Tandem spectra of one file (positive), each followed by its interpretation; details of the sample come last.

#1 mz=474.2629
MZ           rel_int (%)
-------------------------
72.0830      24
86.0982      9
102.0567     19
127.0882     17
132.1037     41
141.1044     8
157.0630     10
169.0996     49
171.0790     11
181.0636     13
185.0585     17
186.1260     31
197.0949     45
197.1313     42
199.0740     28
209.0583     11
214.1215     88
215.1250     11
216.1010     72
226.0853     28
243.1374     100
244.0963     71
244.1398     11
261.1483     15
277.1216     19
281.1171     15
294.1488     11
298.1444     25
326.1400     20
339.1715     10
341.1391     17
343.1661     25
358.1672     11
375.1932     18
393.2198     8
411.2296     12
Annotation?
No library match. Tentative formulas, best first: C30H36NO4+ (score 0.53, explains 83%). If C30H36NO4+: peaks explained: 411.2296 C29H31O2+, 393.2198 C29H29O+, 375.1932 C25H27O3+, 343.1661 C24H23O2+, 339.1715 C25H23O+, 326.1400 C19H20NO4+, 298.1444 C18H20NO3+, 294.1488 C19H20NO2+, 281.1171 C18H17O3+, 277.1216 C19H17O2+, 261.1483 C16H21O3+, 244.0963 C14H14NO3+, 243.1374 C16H19O2+, 226.0853 C14H12NO2+, 216.1010 C13H14NO2+, 214.1215 C14H16NO+, 209.0583 C14H9O2+, 199.0740 C13H11O2+, 197.1313 C15H17+, 197.0949 C14H13O+, 186.1260 C13H16N+, 185.0585 C12H9O2+, 181.0636 C13H9O+, 171.0790 C12H11O+, 169.0996 C13H13+, 157.0630 C11H9O+. It comes off at 2.2 min.

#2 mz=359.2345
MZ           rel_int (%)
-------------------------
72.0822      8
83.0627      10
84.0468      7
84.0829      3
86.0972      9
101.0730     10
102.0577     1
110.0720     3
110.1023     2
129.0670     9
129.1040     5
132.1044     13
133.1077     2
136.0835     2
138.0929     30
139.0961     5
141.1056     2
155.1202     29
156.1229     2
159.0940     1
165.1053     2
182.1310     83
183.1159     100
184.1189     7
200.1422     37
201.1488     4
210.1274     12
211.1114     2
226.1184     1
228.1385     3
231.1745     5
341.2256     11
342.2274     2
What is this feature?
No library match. No confident formula. Precursor loses H2O to 341.2256. Small ions: 86.0972 C5H12N+, 72.0822 C4H10N+. It comes off at 2.3 min.

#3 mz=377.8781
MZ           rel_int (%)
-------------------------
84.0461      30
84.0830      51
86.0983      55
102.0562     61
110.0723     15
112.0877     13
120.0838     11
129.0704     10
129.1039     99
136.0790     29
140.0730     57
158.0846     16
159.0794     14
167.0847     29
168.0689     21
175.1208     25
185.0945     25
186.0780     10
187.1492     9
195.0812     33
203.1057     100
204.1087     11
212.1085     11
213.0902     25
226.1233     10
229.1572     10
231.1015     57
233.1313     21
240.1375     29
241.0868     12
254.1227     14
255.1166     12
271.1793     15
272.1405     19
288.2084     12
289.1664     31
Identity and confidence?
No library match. No confident formula. Small ions: 102.0562 C4H8NO2+. It comes off at 2.3 min.

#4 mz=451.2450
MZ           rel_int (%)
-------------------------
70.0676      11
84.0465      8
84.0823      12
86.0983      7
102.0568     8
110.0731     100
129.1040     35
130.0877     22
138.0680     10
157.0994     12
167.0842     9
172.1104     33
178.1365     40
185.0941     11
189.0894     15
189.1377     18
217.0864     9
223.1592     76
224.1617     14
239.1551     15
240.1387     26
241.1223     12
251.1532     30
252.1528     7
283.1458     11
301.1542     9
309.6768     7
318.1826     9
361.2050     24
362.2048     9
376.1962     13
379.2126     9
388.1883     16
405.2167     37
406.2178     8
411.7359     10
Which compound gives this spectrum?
Probably not a sample metabolite as such: calcium adduct ion, CaC17H39N4O7+. It comes off at 2.3 min.

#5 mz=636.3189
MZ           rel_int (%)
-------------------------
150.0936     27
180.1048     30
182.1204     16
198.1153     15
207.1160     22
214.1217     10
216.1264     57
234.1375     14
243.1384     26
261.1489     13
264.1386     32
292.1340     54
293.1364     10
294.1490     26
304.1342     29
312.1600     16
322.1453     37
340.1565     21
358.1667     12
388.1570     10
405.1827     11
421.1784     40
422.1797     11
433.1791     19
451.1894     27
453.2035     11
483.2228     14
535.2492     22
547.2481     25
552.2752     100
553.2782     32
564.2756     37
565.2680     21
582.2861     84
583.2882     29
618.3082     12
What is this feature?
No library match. No confident formula. Precursor loses H2O to 618.3082, 3 H2O to 582.2861. It comes off at 2.3 min.

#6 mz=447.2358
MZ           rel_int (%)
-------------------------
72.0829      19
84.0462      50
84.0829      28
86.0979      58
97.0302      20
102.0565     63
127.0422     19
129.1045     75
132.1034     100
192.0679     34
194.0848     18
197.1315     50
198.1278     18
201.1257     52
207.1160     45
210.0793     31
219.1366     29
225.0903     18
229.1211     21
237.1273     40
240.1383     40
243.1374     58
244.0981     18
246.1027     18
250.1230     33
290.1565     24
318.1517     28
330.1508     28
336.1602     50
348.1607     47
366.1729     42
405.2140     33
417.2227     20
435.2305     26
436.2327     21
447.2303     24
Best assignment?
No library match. No confident formula. Precursor loses CH2O to 417.2227. Small ions: 86.0979 C5H12N+. Possible markers: 86.0979 (leucine or isoleucine immonium). It comes off at 2.4 min.

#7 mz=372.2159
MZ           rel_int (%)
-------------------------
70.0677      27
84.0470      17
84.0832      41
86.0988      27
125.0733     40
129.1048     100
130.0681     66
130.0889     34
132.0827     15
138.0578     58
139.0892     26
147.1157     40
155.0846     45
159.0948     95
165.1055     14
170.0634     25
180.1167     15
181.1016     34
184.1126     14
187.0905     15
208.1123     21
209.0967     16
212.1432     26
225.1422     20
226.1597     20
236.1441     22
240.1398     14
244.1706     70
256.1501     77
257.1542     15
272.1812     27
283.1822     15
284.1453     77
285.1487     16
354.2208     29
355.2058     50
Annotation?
Ion formula probably C17H30N3O6+. A better scan would help confirm this. Some main peaks are unassigned, so the spectrum may be mixed. It comes off at 2.7 min.

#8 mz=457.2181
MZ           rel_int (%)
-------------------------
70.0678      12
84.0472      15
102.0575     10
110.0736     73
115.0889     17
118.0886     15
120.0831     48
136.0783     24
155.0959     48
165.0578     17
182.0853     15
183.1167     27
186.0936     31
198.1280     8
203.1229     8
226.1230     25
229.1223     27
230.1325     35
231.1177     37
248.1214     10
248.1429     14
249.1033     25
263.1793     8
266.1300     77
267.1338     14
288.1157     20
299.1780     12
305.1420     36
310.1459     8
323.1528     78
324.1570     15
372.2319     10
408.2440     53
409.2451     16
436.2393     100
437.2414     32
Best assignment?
Ion formula probably C21H33N2O9+. The call may need more than this one scan. It comes off at 2.8 min.

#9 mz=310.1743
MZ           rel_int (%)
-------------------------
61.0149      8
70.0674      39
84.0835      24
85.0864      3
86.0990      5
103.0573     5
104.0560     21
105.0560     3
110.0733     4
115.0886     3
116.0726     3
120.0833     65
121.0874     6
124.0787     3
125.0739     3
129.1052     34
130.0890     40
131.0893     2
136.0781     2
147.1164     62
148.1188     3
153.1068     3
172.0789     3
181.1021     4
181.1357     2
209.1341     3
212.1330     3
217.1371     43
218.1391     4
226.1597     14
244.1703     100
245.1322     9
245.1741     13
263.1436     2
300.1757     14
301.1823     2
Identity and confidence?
Ion formula probably C15H24N3O4+. The call may need more than this one scan. Some main peaks are unassigned, so the spectrum may be mixed. It comes off at 2.9 min.

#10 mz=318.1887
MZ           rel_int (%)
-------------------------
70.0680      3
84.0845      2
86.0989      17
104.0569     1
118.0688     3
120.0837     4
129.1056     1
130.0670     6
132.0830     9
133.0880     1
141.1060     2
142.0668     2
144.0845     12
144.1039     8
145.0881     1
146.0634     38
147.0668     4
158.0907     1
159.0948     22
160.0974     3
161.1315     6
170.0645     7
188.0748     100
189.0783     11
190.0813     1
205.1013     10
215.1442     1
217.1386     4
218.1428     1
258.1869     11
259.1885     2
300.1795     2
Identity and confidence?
Ion formula probably C15H28NO6+. The call may need more than this one scan. Some main peaks are unassigned, so the spectrum may be mixed. It comes off at 3.1 min.

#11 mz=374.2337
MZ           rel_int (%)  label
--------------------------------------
70.0676      20
72.0845      11
84.0467      17
84.0830      24
86.0989      23
91.0564      10           C4H11S+
102.0567     16
110.0745     9
115.0899     7
116.0741     10
119.0518     16           C5H11OS+
120.0836     32
129.1054     100
132.1039     13
136.0794     92           C5H14NOS+
137.0819     13
138.0928     7
144.1036     9
146.1209     23
147.0495     7
156.1077     11
167.0851     8            C13H11+
181.1382     6
183.1167     28           C14H15+ (C5H21NO4S lost)
197.1331     14
201.1279     46
210.1655     19
226.1263     13           C12H20NOS+ (C7H16O3 lost)
242.1553     9
243.1422     14           C13H23O2S+ (C6H13NO2 lost)
247.1509     15           C16H23S+ (C3H13NO4 lost)
254.1567     9            C14H24NOS+ (C5H12O3 lost)
256.1724     17           C14H26NOS+ (C5H10O3 lost)
275.1490     6
292.1729     16           C17H26NOS+ (C2H10O3 lost)
340.1949     24           C18H30NO3S+ (CH6O lost)
What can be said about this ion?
Ion formula probably C19H36NO4S+. The call may need more than this one scan. It comes off at 3.2 min.

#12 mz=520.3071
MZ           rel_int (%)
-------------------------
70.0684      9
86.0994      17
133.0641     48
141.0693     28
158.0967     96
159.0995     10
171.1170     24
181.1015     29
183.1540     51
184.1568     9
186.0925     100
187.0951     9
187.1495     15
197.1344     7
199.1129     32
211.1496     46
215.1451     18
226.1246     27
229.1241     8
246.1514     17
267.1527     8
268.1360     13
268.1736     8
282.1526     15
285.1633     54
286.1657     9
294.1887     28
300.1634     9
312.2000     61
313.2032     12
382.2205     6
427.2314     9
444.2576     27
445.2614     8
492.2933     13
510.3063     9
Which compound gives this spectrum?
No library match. Tentative formulas, best first: C29H46NO5S+ (score 0.35, explains 90%). It comes off at 3.4 min.

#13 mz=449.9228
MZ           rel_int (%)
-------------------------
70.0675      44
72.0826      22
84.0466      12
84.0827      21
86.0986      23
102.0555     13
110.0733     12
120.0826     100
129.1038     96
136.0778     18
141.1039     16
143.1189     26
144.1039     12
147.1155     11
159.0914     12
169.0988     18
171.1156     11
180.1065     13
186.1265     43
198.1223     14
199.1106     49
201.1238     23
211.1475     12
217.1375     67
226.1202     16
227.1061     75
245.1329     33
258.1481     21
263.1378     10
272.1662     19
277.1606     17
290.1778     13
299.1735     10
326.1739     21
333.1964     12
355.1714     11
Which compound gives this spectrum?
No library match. No confident formula. Small ions: 143.1189 C7H15N2O+, 102.0555 C4H8NO2+. It comes off at 3.5 min.

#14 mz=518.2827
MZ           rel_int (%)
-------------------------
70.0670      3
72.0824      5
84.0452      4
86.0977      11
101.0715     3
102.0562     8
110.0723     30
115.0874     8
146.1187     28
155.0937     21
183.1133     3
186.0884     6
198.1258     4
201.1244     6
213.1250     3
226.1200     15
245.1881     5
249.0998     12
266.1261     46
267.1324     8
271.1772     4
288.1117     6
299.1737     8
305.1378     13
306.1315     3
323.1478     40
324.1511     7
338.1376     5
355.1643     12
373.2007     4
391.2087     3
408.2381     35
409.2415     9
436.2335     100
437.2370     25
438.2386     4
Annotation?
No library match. No confident formula. Small ions: 146.1187 C7H16NO2+, 115.0874 C5H11N2O+, 102.0562 C4H8NO2+, 86.0977 C5H12N+. It comes off at 3.5 min.

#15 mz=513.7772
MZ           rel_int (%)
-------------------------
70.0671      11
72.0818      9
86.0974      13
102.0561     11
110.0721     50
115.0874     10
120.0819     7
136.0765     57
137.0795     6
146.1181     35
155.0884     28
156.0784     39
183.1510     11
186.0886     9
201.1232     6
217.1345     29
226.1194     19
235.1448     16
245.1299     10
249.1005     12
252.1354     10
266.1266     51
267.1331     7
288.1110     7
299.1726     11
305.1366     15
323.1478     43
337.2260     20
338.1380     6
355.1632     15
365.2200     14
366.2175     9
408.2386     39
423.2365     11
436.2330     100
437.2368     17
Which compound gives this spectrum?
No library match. No confident formula. Small ions: 115.0874 C5H11N2O+, 102.0561 C4H8NO2+, 86.0974 C5H12N+, 72.0818 C4H10N+. It comes off at 3.5 min.

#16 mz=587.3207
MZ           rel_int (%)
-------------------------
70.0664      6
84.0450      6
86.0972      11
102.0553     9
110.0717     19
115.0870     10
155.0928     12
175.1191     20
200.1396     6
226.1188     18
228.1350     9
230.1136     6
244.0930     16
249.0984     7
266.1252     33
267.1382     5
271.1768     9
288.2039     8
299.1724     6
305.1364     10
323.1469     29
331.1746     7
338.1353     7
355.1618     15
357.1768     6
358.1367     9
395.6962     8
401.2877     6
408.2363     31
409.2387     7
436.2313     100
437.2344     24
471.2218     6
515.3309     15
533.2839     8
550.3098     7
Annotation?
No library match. No confident formula. Small ions: 115.0870 C5H11N2O+, 102.0553 C4H8NO2+, 86.0972 C5H12N+, 84.0450 C4H6NO+, 70.0664 C4H8N+. It comes off at 3.5 min.

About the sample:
Source: Mus musculus
Acquired on: impact
Study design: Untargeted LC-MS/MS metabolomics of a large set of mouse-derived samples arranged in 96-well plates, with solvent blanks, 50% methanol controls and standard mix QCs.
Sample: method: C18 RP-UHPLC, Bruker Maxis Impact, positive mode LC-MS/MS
